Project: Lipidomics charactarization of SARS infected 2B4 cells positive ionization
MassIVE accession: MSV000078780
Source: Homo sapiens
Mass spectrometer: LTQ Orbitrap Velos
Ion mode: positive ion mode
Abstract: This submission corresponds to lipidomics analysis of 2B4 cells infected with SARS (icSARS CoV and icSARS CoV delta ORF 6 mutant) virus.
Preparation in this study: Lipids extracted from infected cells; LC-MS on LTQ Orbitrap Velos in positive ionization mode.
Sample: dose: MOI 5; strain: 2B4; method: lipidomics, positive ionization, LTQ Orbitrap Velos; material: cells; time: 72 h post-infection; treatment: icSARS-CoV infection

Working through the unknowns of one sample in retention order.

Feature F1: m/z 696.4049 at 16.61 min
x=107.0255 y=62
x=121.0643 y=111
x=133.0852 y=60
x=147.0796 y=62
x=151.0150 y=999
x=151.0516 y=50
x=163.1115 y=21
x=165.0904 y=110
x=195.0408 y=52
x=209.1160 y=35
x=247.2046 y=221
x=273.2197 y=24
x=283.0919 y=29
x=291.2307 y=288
Formula candidates: C33H63NO12P+, score 0.38. Low-mass fragments fit 133.0852 C6H13O3+, 121.0643 C8H9O+.

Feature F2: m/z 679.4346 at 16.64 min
x=90.0181 y=343 <C2H4NO3+>
x=103.0749 y=226 <C5H11O2+>
x=116.0826 y=153
x=117.0904 y=389 <C6H13O2+>
x=131.0697 y=228 <C6H11O3+>
x=133.0852 y=999 <C6H13O3+>
x=147.1011 y=192 <C7H15O3+>
x=161.0952 y=490 <C11H13O+>
x=161.1165 y=204 <C8H17O3+>
x=165.0898 y=124 <C10H13O2+>
x=175.0961 y=127 <C8H15O4+>
x=177.1112 y=292 <C8H17O4+>
x=179.1053 y=206 <C11H15O2+>
x=193.1226 y=91
x=205.1212 y=671 <C13H17O2+>
x=219.1355 y=92
x=223.1318 y=269 <C13H19O3+>
x=231.1374 y=103 <C15H19O2+>
x=233.1521 y=106 <C15H21O2+>
x=247.2044 y=214 <C17H27O+>
x=249.1470 y=613 <C15H21O3+>
x=267.1576 y=167 <C15H23O4+>
x=273.2206 y=140 <C19H29O+>
x=290.2230 y=120 <C19H30O2+•>
x=291.2299 y=496 <C19H31O2+>
x=293.1732 y=160 <C17H25O4+>
x=296.2046 y=155 <C13H30NO6+>
x=310.2213 y=201 <C14H32NO6+>
x=311.1844 y=114 <C17H27O5+>
x=317.2485 y=91
x=334.2489 y=156 <C21H34O3+•>
x=337.1982 y=133 <C19H29O5+>
x=339.2748 y=117
x=440.3336 y=338 <C25H46NO5+>
x=528.3877 y=636 <C29H54NO7+>
x=531.3120 y=200
Tentative composition C33H63N2O12+. (p = 0.56)

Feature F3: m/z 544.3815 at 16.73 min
x=184.0237 y=48 <C7H6NO5+>
x=219.0653 y=40
x=291.1993 y=103
x=315.1593 y=335
x=333.1908 y=44 <C16H29O7+>
x=335.2294 y=58
x=377.2469 y=24
x=401.2051 y=173
x=404.2290 y=21
x=421.2504 y=33
x=441.3237 y=999 <C28H43NO3+•>
x=509.3094 y=30
x=526.3722 y=75 <C29H52NO7+ (loss of H2O)>
x=527.3591 y=268
Tentative composition C29H54NO8+. This scan alone may not settle the call. (p = 0.69)

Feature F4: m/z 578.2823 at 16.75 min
x=95.0852 y=64 <C7H11+>
x=97.1009 y=26
x=109.1008 y=42 <C8H13+>
x=120.9656 y=723
x=121.1006 y=26
x=123.1165 y=22
x=135.1165 y=26
x=145.9972 y=44 <C2H6NNaO3P+>
x=164.0076 y=878 <C2H8NNaO4P+>
x=176.9917 y=41 <C3H7NaO5P+>
x=204.9864 y=22
x=222.9969 y=66 <C4H9NaO7P+>
x=415.2827 y=602 <C26H39O4+>
x=437.2643 y=999 <C26H38NaO4+>
x=455.2764 y=21
x=489.2356 y=442 <C25H39NaO6P+ (loss of C3H7NO2)>
x=535.2408 y=291 <C26H41NaO8P+ (loss of C2H5N)>
Tentative composition C28H46NNaO8P+.

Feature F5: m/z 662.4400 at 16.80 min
x=103.0386 y=464 <C4H7O3+>
x=117.0541 y=999 <C5H9O3+>
x=117.0904 y=80 <C6H13O2+>
x=121.0642 y=181 <C8H9O+>
x=131.0702 y=21
x=133.0853 y=153 <C6H13O3+>
x=147.0645 y=48 <C6H11O4+>
x=147.0797 y=125 <C10H11O+>
x=149.0952 y=49 <C10H13O+>
x=161.0800 y=149 <C7H13O4+>
x=163.1110 y=34
x=165.0903 y=215 <C10H13O2+>
x=177.1115 y=29
x=191.1055 y=42 <C12H15O2+>
x=193.1215 y=24
x=205.1064 y=48 <C9H17O5+>
x=209.1163 y=84 <C12H17O3+>
x=235.1173 y=22
x=247.2045 y=355 <C17H27O+>
x=249.1322 y=47 <C11H21O6+>
x=261.2204 y=90 <C18H29O+>
x=273.2192 y=36
x=291.2305 y=492 <C19H31O2+>
x=305.2459 y=120 <C20H33O2+>
x=662.4426 y=21 <C34H64NO11+ (precursor)>
Tentatively CCCCCCCCCc1ccc(OCCOCCOCCOCCOCCOCCOCCOCCOCC(=O)OC)cc1 or a related isomer (C34H60O11, [M+NH4]+). (p = 0.52).
Ranked candidates for C34H60O11 [M+NH4]+: CCCCCCCCCc1ccc(OCCOCCOCCOCCOCCOCCOCCOCCOCC(=O)OC)cc1 (41%); CCCCCCCCCc1ccc(OCCOCCOCCOCCOCCOCCOCCOCCOCCC(=O)O)cc1 (17%); other (42%)

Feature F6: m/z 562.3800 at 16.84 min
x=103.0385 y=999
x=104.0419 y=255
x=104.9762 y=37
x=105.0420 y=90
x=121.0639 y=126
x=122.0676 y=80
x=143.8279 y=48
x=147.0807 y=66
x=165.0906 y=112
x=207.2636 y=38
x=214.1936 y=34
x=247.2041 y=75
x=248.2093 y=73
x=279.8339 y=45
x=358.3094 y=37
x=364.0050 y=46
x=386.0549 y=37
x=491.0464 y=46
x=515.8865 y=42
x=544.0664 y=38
Low-mass fragments fit 165.0906 C10H13O2+, 103.0385 C4H7O3+.

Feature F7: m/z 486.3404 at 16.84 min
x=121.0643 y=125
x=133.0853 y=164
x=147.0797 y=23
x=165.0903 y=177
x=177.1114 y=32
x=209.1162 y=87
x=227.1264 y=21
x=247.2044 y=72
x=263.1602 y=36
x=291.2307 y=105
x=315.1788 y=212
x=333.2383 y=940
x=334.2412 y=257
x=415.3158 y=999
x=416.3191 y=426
C26H48NO7+; most likely C26H44O7 as [M+NH4]+. No structure assigned.

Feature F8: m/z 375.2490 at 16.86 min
x=104.0701 y=17
x=115.0749 y=462 <C6H11O2+>
x=116.0781 y=35
x=164.0908 y=34
x=245.1496 y=116 <C14H22NaO2+>
x=270.2777 y=18
x=305.1710 y=37 <C16H26NaO4+ (loss of C5H10)>
x=315.2275 y=576 <C19H32NaO2+ (loss of C2H4O2)>
x=375.2487 y=999 <C21H36NaO4+ (precursor)>
Tentative composition C21H36NaO4+. This ion alone may not settle the call. (p = 0.70)

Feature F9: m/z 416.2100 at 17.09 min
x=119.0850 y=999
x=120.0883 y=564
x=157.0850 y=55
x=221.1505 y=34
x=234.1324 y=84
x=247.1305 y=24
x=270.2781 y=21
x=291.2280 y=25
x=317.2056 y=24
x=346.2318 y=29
Low-mass fragments fit 157.0850 C8H13O3+, 119.0850 C9H11+.

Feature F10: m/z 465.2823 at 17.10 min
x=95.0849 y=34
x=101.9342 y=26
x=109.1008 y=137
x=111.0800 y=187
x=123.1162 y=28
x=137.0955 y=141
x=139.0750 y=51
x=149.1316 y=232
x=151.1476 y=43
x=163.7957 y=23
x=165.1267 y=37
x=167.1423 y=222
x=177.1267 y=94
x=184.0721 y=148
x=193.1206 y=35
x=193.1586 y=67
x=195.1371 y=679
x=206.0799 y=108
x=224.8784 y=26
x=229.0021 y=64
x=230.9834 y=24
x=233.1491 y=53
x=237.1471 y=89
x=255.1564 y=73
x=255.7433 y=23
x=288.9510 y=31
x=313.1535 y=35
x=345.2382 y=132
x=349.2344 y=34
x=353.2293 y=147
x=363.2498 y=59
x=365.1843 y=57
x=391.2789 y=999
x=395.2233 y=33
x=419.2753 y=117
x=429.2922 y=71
Low-mass fragments fit 167.1423 C11H19O+, 149.1316 C11H17+, 139.0750 C8H11O2+, 137.0955 C9H13O+, 111.0800 C7H11O+, 109.1008 C8H13+.

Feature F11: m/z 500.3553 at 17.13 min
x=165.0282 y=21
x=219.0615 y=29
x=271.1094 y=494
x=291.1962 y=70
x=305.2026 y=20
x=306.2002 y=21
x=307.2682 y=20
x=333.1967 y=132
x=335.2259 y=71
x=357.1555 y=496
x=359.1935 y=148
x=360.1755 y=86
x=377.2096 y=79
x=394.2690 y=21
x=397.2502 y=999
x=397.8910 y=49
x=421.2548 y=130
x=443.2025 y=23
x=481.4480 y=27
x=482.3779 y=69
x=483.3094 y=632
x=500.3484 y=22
The ion is C27H50NO7+. This scan alone may not settle the call. Some main peaks are unassigned, so the spectrum may be mixed.

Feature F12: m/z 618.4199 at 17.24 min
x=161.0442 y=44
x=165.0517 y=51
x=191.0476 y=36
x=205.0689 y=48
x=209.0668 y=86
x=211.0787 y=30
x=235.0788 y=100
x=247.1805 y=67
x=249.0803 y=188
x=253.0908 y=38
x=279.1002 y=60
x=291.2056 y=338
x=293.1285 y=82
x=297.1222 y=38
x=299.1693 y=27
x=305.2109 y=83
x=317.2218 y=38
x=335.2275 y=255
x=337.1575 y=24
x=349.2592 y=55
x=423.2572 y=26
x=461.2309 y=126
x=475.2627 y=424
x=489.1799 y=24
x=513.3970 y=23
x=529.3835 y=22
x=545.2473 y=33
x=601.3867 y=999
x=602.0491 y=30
Tentative composition C32H60NO10+. This scan alone may not settle the call.

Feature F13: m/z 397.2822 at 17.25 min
x=111.0549 y=14 <C5H7N2O+>
x=113.1069 y=6
x=119.0851 y=307 <C9H11+>
x=121.0643 y=49 <C8H9O+>
x=133.0642 y=35 <C9H9O+>
x=133.0853 y=23
x=135.0798 y=25 <C9H11O+>
x=147.0797 y=8
x=149.0954 y=9
x=165.0903 y=36 <C10H13O2+>
x=171.1160 y=7
x=199.1108 y=11
x=207.1005 y=8
x=209.1161 y=7
x=245.1496 y=10
x=246.1478 y=12
x=247.2046 y=11
x=271.1528 y=13
x=281.1266 y=67
x=285.1471 y=7
x=291.1917 y=12
x=291.2305 y=12 <C19H31O2+>
x=315.2277 y=81
x=325.1422 y=9
x=327.1682 y=48
x=341.2090 y=26
x=351.2043 y=64
x=352.2012 y=7
x=361.2695 y=69
x=379.2621 y=7
x=380.2555 y=10
x=397.2824 y=999 <C25H37N2O2+ (precursor)>
Tentative composition C25H37N2O2+. (p = 0.55)

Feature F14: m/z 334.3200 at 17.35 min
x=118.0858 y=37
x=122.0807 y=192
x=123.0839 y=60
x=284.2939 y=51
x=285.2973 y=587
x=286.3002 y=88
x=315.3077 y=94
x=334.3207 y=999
Low-mass fragments fit 122.0807 C4H12NO3+, 118.0858 C5H12NO2+.

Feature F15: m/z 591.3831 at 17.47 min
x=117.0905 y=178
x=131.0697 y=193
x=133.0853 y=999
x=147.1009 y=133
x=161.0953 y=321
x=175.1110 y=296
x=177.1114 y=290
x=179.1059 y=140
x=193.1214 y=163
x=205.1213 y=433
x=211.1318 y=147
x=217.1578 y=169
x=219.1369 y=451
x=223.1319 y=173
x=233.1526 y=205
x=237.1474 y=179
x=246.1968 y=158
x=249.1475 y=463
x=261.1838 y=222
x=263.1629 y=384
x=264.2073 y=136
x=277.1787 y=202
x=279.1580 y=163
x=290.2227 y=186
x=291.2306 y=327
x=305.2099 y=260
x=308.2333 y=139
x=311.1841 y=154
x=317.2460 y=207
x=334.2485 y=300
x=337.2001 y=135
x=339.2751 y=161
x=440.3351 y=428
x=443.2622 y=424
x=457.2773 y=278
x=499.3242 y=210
Formula candidates: C32H56NaO8+, score 0.20; C29H55N2O10+, score 0.12. Low-mass fragments fit 147.1009 C7H15O3+, 133.0853 C6H13O3+, 131.0697 C6H11O3+, 117.0905 C6H13O2+.

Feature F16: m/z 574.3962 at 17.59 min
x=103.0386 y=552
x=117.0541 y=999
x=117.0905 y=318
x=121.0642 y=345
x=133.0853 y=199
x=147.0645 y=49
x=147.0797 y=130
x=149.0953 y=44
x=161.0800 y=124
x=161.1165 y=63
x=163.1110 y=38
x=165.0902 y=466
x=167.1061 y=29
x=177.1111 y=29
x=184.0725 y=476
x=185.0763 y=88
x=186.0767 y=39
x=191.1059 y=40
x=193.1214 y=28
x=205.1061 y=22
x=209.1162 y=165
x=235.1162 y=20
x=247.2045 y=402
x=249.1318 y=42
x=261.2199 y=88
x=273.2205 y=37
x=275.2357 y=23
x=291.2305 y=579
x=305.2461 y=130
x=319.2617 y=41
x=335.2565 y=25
Low-mass fragments fit 161.1165 C8H17O3+, 133.0853 C6H13O3+, 121.0642 C8H9O+, 117.0905 C6H13O2+, 117.0541 C5H9O3+, 103.0386 C4H7O3+.
